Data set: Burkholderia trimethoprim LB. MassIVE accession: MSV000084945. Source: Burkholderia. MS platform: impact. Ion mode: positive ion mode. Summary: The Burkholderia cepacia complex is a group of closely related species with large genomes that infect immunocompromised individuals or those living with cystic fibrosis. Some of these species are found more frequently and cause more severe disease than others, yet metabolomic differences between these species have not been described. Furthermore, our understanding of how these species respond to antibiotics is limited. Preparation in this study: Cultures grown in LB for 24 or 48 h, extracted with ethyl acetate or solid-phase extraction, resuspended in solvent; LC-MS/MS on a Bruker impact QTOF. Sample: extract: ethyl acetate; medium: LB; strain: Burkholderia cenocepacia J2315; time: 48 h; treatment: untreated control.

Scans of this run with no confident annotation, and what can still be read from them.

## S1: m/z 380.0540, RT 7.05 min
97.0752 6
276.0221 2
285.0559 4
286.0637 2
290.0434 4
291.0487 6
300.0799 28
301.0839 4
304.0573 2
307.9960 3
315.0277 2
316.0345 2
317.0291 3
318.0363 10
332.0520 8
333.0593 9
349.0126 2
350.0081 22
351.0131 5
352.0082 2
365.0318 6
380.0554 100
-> Likely iron adduct ion: FeC16H20O7+. Estimated probability 0.61.

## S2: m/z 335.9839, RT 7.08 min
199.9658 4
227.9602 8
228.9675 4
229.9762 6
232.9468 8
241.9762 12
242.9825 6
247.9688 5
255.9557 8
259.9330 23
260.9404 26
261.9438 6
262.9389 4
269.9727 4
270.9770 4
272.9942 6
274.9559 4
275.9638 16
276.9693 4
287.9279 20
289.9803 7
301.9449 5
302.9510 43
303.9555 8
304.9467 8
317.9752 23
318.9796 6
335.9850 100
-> Likely inorganic or metal-containing ion. Estimated probability 0.80.

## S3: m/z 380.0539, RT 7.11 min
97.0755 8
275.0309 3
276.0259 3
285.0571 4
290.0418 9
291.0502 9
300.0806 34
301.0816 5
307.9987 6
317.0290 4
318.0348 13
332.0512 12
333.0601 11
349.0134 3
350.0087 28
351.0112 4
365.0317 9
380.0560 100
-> Likely iron adduct ion: FeC16H20O7+. Estimated probability 0.61.

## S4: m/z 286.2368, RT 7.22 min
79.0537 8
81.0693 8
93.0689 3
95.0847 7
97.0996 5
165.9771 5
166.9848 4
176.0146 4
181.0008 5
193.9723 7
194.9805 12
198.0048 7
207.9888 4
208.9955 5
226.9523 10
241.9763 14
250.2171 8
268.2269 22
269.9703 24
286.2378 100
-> Ion C16H32NO3+, likely [M+H]+ of C16H31NO3; structure open.

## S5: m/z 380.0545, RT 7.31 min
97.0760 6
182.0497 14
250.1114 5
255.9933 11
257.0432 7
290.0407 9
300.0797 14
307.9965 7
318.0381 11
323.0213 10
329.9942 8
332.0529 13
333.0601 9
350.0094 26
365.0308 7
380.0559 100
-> Likely iron adduct ion: FeC16H20O7+. Estimated probability 0.57.

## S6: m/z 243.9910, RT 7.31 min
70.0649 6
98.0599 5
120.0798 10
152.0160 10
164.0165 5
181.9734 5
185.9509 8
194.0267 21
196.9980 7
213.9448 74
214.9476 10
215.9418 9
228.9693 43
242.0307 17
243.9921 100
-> The ion is C9H10NOS3+. This scan alone may not settle the call.

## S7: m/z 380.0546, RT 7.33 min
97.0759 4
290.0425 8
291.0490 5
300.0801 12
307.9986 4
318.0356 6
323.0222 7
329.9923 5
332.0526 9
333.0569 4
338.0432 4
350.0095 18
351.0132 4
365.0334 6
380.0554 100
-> Likely iron adduct ion: FeC16H20O7+. Estimated probability 0.61.

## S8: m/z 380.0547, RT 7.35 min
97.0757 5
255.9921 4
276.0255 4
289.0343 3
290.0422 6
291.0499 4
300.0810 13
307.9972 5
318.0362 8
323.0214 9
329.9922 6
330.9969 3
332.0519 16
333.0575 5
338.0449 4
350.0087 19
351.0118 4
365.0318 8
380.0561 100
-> Likely iron adduct ion: FeC16H20O7+. Estimated probability 0.57.

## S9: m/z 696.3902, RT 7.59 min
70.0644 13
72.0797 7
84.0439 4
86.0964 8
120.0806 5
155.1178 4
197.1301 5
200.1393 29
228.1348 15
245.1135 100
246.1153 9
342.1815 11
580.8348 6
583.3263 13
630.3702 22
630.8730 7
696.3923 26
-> Ion C32H54N7O10+, likely [M+H]+ of C32H53N7O10; structure open. This scan alone may not settle the call. Estimated probability 0.73.

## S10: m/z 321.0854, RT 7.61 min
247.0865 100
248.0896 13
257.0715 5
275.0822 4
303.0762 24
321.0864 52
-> Ion C18H13N2O4+, likely [M+H]+ of C18H12N2O4; structure open. Estimated probability 0.73.

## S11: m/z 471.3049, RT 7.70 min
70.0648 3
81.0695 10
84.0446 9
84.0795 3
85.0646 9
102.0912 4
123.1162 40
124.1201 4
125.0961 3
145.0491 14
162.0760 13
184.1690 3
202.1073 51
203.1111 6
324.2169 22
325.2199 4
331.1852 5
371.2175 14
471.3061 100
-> Tentative composition C24H43N2O7+. Estimated probability 0.78.

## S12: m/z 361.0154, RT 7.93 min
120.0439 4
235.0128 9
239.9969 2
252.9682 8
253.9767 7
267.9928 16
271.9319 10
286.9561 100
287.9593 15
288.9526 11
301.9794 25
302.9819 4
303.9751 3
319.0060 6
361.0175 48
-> Likely inorganic or metal-containing ion. Estimated probability 0.80.

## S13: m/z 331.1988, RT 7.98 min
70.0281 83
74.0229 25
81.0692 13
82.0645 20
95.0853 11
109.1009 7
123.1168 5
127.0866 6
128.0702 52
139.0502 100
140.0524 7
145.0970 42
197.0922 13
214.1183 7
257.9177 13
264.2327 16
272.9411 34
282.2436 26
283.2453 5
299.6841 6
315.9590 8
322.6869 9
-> Fragments with one fitting formula: 82.0645 C5H8N+, 74.0229 C2H4NO2+, 70.0281 C3H4NO+.

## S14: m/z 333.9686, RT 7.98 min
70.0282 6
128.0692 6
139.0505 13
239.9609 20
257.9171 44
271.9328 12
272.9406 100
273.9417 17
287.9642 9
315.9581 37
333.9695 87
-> Likely inorganic or metal-containing ion. Estimated probability 0.80.

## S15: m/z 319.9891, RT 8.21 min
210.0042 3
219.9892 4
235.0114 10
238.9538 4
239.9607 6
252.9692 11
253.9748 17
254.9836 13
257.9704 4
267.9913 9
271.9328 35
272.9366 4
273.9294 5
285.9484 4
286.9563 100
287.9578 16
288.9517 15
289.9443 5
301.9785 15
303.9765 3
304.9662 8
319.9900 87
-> Likely inorganic or metal-containing ion. Estimated probability 0.80.
